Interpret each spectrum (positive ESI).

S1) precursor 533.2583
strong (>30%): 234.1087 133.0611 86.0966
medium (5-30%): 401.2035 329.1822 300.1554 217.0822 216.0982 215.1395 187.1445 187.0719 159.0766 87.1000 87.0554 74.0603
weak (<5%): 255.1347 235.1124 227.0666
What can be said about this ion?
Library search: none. Ranked ion formulas (unconfirmed): C21H37N6O10+, score 0.14. By mass alone: 159.0766 C6H11N2O3+, 87.0554 C3H7N2O+, 86.0966 C5H12N+, 74.0603 C3H8NO+. Possible markers: 86.0966 (leucine or isoleucine immonium). tR 36 s.

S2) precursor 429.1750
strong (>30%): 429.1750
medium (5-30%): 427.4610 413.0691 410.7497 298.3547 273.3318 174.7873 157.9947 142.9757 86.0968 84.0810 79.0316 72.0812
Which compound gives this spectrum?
Ion formula C16H30KN4O7+; adduct and structure open. This ion alone may not settle the call. tR 41 s.

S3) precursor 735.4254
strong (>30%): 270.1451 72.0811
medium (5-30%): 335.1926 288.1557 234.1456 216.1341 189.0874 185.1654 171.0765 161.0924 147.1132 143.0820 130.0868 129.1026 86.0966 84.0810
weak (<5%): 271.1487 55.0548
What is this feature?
Ion C31H59N8O12+, likely [M+H]+ of C31H58N8O12; structure open. Class: Polypeptides. Confidence 0.77. tR 46 s.
Peak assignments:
- 55.0548: C4H7+
- 72.0811: C4H10N+
- 84.0810: C5H10N+
- 86.0966: C5H12N+
- 129.1026: C6H13N2O+
- 130.0868: C6H12NO2+
- 143.0820: C6H11N2O2+
- 147.1132: C6H15N2O2+
- 161.0924: C6H13N2O3+
- 171.0765: C7H11N2O3+
- 185.1654: C10H21N2O+
- 189.0874: C7H13N2O4+
- 216.1341: C9H18N3O3+
- 234.1456: C9H20N3O4+
- 270.1451: C12H20N3O4+
- 288.1557: C12H22N3O5+
- 335.1926: C13H27N4O6+
Structure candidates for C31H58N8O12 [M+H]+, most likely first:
- CC(C)CC(NC(=O)C(NC(=O)C(NC(=O)C(N)CO)C(C)O)C(C)C)C(=O)NC(C(=O)NC(CO)C(=O)NC(CCCCN)C(=O)O)C(C)O (in silico): 0.11
- none of these: 0.89

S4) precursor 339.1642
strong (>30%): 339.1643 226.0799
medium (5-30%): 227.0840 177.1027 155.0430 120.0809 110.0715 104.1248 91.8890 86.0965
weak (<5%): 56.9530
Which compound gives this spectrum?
Tentative composition C13H24N4NaO5+. Confidence 0.74. tR 47 s.
Peak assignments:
- 86.0965: C5H12N+
- 110.0715: C5H8N3+
- 120.0809: C8H10N+
- 155.0430: C4H8N2NaO3+
- 177.1027: C10H13N2O+
- 226.0799: C7H13N3NaO4+
- 339.1643: precursor

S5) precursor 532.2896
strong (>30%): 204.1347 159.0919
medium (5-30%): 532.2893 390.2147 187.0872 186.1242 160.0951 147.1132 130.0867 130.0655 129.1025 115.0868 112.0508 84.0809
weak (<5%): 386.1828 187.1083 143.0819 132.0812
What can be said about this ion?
Tentatively CC(N)C(=O)NC(C)C(=O)NC(Cc1c[nH]c2ccccc12)C(=O)NCC(=O)NC(CCCCN)C(=O)O or a related isomer (C25H37N7O6, [M+H]+). Class: Polypeptides. Confidence 0.69. tR 47 s.
Peak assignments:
- 84.0809: C5H10N+
- 112.0508: C4H6N3O+
- 115.0868: C5H11N2O+
- 129.1025: C6H13N2O+
- 130.0655: C9H8N+
- 130.0867: C6H12NO2+
- 132.0812: C9H10N+
- 147.1132: C6H15N2O2+
- 159.0919: C10H11N2+
- 186.1242: C8H16N3O2+
- 187.0872: C11H11N2O+
- 204.1347: C8H18N3O3+
- 390.2147: C19H28N5O4+
- 532.2893: precursor
Structure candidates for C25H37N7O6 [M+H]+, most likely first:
- CC(N)C(=O)NC(C)C(=O)NC(Cc1c[nH]c2ccccc12)C(=O)NCC(=O)NC(CCCCN)C(=O)O: 0.69
- none of these: 0.31

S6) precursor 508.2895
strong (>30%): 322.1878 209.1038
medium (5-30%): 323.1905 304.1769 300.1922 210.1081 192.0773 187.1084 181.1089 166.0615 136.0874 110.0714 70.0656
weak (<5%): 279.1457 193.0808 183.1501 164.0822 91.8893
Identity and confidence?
Ion C23H38N7O6+, likely [M+H]+ of C23H37N7O6; structure open. Class: Polypeptides. Confidence 0.82. tR 53 s.
Peak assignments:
- 70.0656: C4H8N+
- 110.0714: C5H8N3+
- 136.0874: C7H10N3+
- 166.0615: C7H8N3O2+
- 181.1089: C8H13N4O+
- 187.1084: C8H15N2O3+
- 192.0773: C9H10N3O2+
- 209.1038: C9H13N4O2+
- 300.1922: C14H26N3O4+
- 322.1878: C15H24N5O3+

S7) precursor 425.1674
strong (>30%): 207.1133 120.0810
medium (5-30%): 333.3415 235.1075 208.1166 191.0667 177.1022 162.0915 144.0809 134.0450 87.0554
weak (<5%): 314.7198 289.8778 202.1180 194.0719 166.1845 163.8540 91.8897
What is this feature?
Ion C18H25N4O8+, likely [M+H]+ of C18H24N4O8; structure open. Confidence 0.79. tR 54 s.
Peak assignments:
- 87.0554: C3H7N2O+
- 120.0810: C8H10N+
- 134.0450: C4H8NO4+
- 144.0809: C10H10N+
- 162.0915: C10H12NO+
- 177.1022: C10H13N2O+
- 191.0667: C6H11N2O5+
- 194.0719: C12H8N3+
- 207.1133: C11H15N2O2+
- 235.1075: C12H15N2O3+
Structure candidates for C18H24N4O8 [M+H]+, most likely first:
- NC(CO)C(=O)NC(Cc1ccccc1)C(=O)NCC(=O)NC(CC(=O)O)C(=O)O (in silico): 0.09
- NC(CO)C(=O)NC(Cc1ccccc1)C(=O)NC(CC(=O)NCC(=O)O)C(=O)O (in silico): 0.03
- NC(CO)C(=O)NC(Cc1ccccc1)C(=O)NC(CC(=O)O)C(=O)NCC(=O)O (in silico): 0.03
- none of these: 0.85

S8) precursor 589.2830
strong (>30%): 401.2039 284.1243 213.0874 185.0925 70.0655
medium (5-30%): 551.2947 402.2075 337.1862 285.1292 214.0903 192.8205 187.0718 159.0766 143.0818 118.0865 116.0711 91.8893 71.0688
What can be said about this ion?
Ion C24H41N6O11+, likely [M+H]+ of C24H40N6O11; structure open. Confidence 0.83. tR 78 s.
Peak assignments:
- 70.0655: C4H8N+
- 116.0711: C5H10NO2+
- 118.0865: C5H12NO2+
- 143.0818: C6H11N2O2+
- 159.0766: C6H11N2O3+
- 185.0925: C8H13N2O3+
- 187.0718: C7H11N2O4+
- 213.0874: C9H13N2O4+
- 284.1243: C12H18N3O5+
- 337.1862: C15H29O8+

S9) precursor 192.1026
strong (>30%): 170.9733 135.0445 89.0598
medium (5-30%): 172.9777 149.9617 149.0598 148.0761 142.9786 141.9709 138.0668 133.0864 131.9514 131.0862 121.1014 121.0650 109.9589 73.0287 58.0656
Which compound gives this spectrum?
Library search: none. Formula: undetermined. By mass alone: 138.0668 C6H8N3O+, 131.0862 C10H11+, 121.1014 C9H13+, 121.0650 C8H9O+, 73.0287 C3H5O2+, 58.0656 C3H8N+. tR 103 s.

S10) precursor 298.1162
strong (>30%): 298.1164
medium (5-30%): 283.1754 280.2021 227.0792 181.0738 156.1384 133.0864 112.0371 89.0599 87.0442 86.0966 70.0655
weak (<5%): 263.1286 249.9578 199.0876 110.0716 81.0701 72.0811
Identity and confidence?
Tentatively Alanyl-tryptophan, CC(N)C(=O)NC(Cc1c[nH]c2ccccc12)C(=O)O or a related isomer (C14H17N3O3, [M+Na]+). Class: Carboxylic acids and derivatives. This ion alone may not settle the call. Confidence 0.62. tR 115 s.
Peak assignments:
- 70.0655: C4H8N+
- 72.0811: C4H10N+
- 81.0701: C6H9+
- 86.0966: C5H12N+
- 87.0442: C4H7O2+
- 110.0716: C5H8N3+
- 112.0371: C3H7NNaO2+
- 181.0738: C10H10N2Na+
- 199.0876: C12H11N2O+ (loss of C2H6NNaO2)
- 227.0792: C11H12N2NaO2+ (loss of C3H5NO)
- 298.1164: precursor

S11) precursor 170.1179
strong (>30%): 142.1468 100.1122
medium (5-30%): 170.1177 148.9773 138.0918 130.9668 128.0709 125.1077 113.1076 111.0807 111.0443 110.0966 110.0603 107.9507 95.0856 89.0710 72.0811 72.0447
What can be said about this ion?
Ion C9H16NO2+, likely [M+H]+ of C9H15NO2; structure open. Confidence 0.74. tR 134 s.
Peak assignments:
- 72.0447: C3H6NO+ (loss of C6H10O)
- 72.0811: C4H10N+ (loss of C5H6O2)
- 95.0856: C7H11+ (loss of C2H5NO2)
- 100.1122: C6H14N+ (loss of C3H2O2)
- 110.0603: C6H8NO+ (loss of C3H8O)
- 110.0966: C7H12N+ (loss of C2H4O2)
- 111.0443: C6H7O2+ (loss of C3H9N)
- 111.0807: C7H11O+ (loss of C2H5NO)
- 128.0709: C6H10NO2+ (loss of C3H6)
- 138.0918: C8H12NO+ (loss of CH4O)
- 170.1177: precursor

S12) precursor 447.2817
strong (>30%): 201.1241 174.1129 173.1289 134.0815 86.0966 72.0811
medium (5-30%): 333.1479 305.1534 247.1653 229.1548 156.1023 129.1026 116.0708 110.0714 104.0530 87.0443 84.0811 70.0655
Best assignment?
Ion C20H39N4O7+, likely [M+H]+ of C20H38N4O7; structure open. Confidence 0.76. tR 144 s.
Peak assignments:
- 70.0655: C4H8N+
- 72.0811: C4H10N+
- 84.0811: C5H10N+
- 86.0966: C5H12N+
- 87.0443: C4H7O2+
- 110.0714: C5H8N3+
- 116.0708: C5H10NO2+
- 129.1026: C6H13N2O+
- 134.0815: C5H12NO3+
- 156.1023: C8H14NO2+
- 173.1289: C8H17N2O2+
- 174.1129: C8H16NO3+
- 201.1241: C9H17N2O3+
- 229.1548: C11H21N2O3+
- 247.1653: C11H23N2O4+

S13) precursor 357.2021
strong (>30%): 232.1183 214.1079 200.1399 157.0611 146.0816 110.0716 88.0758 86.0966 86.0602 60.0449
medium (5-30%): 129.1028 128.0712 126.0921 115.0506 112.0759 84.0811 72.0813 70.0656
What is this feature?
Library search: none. Ranked ion formulas (unconfirmed): C17H29N2O6+, score 0.31. By mass alone: 157.0611 C6H9N2O3+, 146.0816 C6H12NO3+, 129.1028 C6H13N2O+, 128.0712 C6H10NO2+, 126.0921 C7H12NO+, 115.0506 C4H7N2O2+, 112.0759 C6H10NO+, 110.0716 C5H8N3+, 88.0758 C4H10NO+, 86.0966 C5H12N+, 86.0602 C4H8NO+, 84.0811 C5H10N+, 72.0813 C4H10N+, 70.0656 C4H8N+, 60.0449 C2H6NO+. Possible markers: 110.0716 (histidine immonium), 86.0966 (leucine or isoleucine immonium), 84.0811 (lysine or pipecolate immonium). tR 146 s.

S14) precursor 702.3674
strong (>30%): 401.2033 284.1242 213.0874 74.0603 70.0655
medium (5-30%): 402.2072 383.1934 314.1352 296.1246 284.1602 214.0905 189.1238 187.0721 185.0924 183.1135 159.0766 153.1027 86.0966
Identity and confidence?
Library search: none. Formula: undetermined. By mass alone: 159.0766 C6H11N2O3+, 153.1027 C8H13N2O+, 86.0966 C5H12N+, 74.0603 C3H8NO+, 70.0655 C4H8N+. Possible markers: 86.0966 (leucine or isoleucine immonium), 70.0655 (proline immonium). tR 147 s.

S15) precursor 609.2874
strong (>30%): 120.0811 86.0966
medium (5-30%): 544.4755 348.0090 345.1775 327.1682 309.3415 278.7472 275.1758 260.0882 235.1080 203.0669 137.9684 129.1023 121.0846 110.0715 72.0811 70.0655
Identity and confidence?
Tentative composition C25H42N6NaO10+. This ion alone may not settle the call. Confidence 0.67. tR 151 s.
Peak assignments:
- 70.0655: C4H8N+
- 72.0811: C4H10N+
- 86.0966: C5H12N+
- 110.0715: C5H8N3+
- 120.0811: C8H10N+
- 129.1023: C6H13N2O+
- 203.0669: C7H11N2O5+
- 235.1080: C12H15N2O3+
- 260.0882: C9H14N3O6+
- 275.1758: C16H23N2O2+
- 327.1682: C17H24N2NaO3+
- 345.1775: C14H25N4O6+

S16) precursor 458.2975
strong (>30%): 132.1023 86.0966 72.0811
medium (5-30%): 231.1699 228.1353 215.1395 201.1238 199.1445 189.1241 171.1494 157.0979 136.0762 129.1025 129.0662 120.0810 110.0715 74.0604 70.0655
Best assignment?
Ion C21H40N5O6+, likely [M+H]+ of C21H39N5O6; structure open. Confidence 0.72. tR 152 s.
Peak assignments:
- 70.0655: C4H8N+
- 72.0811: C4H10N+
- 74.0604: C3H8NO+
- 86.0966: C5H12N+
- 110.0715: C5H8N3+
- 120.0810: C8H10N+
- 129.0662: C5H9N2O2+
- 129.1025: C6H13N2O+
- 132.1023: C6H14NO2+
- 136.0762: C8H10NO+
- 157.0979: C7H13N2O2+
- 171.1494: C9H19N2O+
- 189.1241: C8H17N2O3+
- 199.1445: C10H19N2O2+
- 201.1238: C9H17N2O3+
- 215.1395: C10H19N2O3+
- 228.1353: C10H18N3O3+
- 231.1699: C11H23N2O3+
Structure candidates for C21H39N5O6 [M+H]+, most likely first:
- CCC(C)C(NC(=O)C(NC(=O)C(N)C(C)C)C(C)C)C(=O)NC(CCC(N)=O)C(=O)O: 0.19
- CCC(C)C(NC(=O)C(NC(=O)C(NC(=O)C(N)CCC(N)=O)C(C)C)C(C)C)C(=O)O (in silico): 0.03
- none of these: 0.78

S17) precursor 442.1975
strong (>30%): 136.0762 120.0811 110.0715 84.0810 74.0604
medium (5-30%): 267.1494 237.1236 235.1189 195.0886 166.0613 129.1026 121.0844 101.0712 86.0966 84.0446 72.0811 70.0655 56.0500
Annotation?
Tentative composition C23H28N3O6+. Confidence 0.51. tR 152 s.
Peak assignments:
- 56.0500: C3H6N+
- 70.0655: C4H8N+
- 72.0811: C4H10N+
- 74.0604: C3H8NO+
- 84.0446: C4H6NO+
- 84.0810: C5H10N+
- 86.0966: C5H12N+
- 101.0712: C4H9N2O+
- 110.0715: C5H8N3+
- 120.0811: C8H10N+
- 129.1026: C6H13N2O+
- 136.0762: C8H10NO+
- 166.0613: C7H8N3O2+
- 235.1189: C10H19O6+
- 237.1236: C12H17N2O3+
- 267.1494: C17H19N2O+

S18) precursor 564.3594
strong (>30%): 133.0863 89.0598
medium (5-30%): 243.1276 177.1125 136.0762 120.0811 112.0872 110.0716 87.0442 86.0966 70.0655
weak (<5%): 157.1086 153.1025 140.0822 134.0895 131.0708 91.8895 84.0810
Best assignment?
Likely dodecaethylene glycol, OCCOCCOCCOCCOCCOCCOCCOCCOCCOCCOCCOCCO (C24H50O13, [M+NH4]+). Class: Organooxygen compounds. Confidence 0.73. tR 164 s.
Peak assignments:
- 87.0442: C4H7O2+
- 89.0598: C4H9O2+ (*CCOCCO)
- 133.0863: C6H13O3+ (*CCOCCOCCO)
- 177.1125: C8H17O4+ (*CCOCCOCCOCCO)
Structure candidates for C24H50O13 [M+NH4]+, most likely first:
- dodecaethylene glycol, OCCOCCOCCOCCOCCOCCOCCOCCOCCOCCOCCOCCO: 0.73
- none of these: 0.27

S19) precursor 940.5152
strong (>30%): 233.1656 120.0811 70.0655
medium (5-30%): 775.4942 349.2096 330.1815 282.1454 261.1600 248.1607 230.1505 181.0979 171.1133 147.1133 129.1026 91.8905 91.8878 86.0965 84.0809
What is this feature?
Ion C46H70N9O12+, likely [M+H]+ of C46H69N9O12; structure open. Class: Polypeptides. Confidence 0.72. tR 170 s.
Peak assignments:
- 70.0655: C4H8N+
- 84.0809: C5H10N+
- 86.0965: C5H12N+
- 120.0811: C8H10N+
- 129.1026: C6H13N2O+
- 147.1133: C6H15N2O2+
- 171.1133: C8H15N2O2+
- 181.0979: C9H13N2O2+
- 230.1505: C10H20N3O3+
- 233.1656: C14H21N2O+
- 248.1607: C10H22N3O4+
- 261.1600: C15H21N2O2+
- 282.1454: C13H20N3O4+
- 330.1815: C18H24N3O3+

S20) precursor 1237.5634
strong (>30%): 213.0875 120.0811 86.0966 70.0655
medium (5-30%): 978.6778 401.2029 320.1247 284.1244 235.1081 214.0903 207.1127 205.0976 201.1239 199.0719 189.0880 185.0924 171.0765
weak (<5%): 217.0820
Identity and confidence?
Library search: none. Formula: undetermined. By mass alone: 171.0765 C7H11N2O3+, 120.0811 C8H10N+, 86.0966 C5H12N+, 70.0655 C4H8N+. Possible markers: 120.0811 (phenylalanine immonium), 86.0966 (leucine or isoleucine immonium), 70.0655 (proline immonium). tR 175 s.

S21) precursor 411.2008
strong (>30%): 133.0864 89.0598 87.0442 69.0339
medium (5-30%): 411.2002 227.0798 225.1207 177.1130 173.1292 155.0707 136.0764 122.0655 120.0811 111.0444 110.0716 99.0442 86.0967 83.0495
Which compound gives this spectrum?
Ion C20H28N4NaO4+, likely [M+Na]+ of C20H28N4O4; structure open. This ion alone may not settle the call. Confidence 0.87. tR 176 s.
Peak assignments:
- 69.0339: C4H5O+
- 83.0495: C5H7O+
- 86.0967: C5H12N+
- 87.0442: C4H7O2+
- 99.0442: C5H7O2+
- 110.0716: C5H8N3+
- 111.0444: C6H7O2+
- 120.0811: C8H10N+
- 136.0764: C8H10NO+
- 155.0707: C8H11O3+
- 173.1292: C8H17N2O2+
- 225.1207: C9H18N2NaO3+
- 227.0798: C11H12N2NaO2+
- 411.2002: precursor

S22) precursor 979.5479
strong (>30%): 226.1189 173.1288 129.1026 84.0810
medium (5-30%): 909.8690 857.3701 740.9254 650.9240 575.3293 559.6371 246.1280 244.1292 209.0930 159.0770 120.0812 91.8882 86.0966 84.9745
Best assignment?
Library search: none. Formula: undetermined. By mass alone: 173.1288 C8H17N2O2+, 159.0770 C6H11N2O3+, 129.1026 C6H13N2O+, 120.0812 C8H10N+, 86.0966 C5H12N+, 84.0810 C5H10N+. Possible markers: 120.0812 (phenylalanine immonium), 86.0966 (leucine or isoleucine immonium), 84.0810 (lysine or pipecolate immonium). tR 184 s.

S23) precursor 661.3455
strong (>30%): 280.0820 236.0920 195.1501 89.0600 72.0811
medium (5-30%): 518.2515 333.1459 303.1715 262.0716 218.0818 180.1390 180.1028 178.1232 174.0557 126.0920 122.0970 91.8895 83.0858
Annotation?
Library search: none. Formula: undetermined. By mass alone: 126.0920 C7H12NO+, 122.0970 C8H12N+, 89.0600 C4H9O2+, 83.0858 C6H11+, 72.0811 C4H10N+. Possible markers: 89.0600 (polyethylene glycol unit). tR 212 s.

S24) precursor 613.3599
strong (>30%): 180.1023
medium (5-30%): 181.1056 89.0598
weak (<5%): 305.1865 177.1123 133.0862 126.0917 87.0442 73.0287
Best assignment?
Tentative composition C33H49N4O7+. Confidence 0.70. tR 226 s.
Peak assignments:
- 73.0287: C3H5O2+
- 87.0442: C4H7O2+
- 180.1023: C10H14NO2+

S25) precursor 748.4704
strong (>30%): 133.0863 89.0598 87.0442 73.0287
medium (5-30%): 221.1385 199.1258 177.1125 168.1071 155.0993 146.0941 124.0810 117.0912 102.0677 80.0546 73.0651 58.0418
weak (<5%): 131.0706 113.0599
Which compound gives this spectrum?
Tentative composition C34H70NO16+. This spectrum alone may not be enough to confirm it. Confidence 0.65. tR 244 s.
Peak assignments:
- 73.0287: C3H5O2+
- 73.0651: C4H9O+
- 87.0442: C4H7O2+
- 89.0598: C4H9O2+
- 113.0599: C6H9O2+
- 117.0912: C6H13O2+
- 131.0706: C6H11O3+
- 133.0863: C6H13O3+
- 177.1125: C8H17O4+
- 221.1385: C10H21O5+

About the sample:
Organism: Homo sapiens
MS platform: Q Exactive
Preparation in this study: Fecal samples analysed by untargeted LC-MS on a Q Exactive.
Clinical group: inflammatory bowel disease
Material: feces
Title: IBD Stool Samples Metabolomics
Tags: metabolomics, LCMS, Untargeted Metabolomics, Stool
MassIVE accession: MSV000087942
